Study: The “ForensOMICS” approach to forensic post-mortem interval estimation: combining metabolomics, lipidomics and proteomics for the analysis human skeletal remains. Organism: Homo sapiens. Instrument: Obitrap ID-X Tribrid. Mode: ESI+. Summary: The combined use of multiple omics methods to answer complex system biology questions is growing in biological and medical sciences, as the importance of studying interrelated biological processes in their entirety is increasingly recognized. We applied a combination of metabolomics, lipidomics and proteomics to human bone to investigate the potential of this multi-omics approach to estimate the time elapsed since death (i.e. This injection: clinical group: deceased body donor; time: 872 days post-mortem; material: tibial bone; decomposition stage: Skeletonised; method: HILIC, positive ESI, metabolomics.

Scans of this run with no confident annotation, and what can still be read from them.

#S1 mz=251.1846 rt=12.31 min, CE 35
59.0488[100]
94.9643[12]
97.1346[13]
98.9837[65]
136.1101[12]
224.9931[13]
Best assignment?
Ion formula C12H27O5+; adduct and structure open. A better scan would help confirm this. Much of the strong signal is not assigned to this ion.

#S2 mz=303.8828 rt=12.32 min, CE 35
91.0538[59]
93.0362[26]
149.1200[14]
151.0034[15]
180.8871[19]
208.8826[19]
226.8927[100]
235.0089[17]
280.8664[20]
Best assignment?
Likely inorganic or metal-containing ion.

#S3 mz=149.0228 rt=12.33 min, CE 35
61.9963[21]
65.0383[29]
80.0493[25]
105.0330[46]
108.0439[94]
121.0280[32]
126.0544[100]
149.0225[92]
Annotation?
Ion formula C8H5O3+; adduct and structure open. Much of the strong signal is not assigned to this ion.
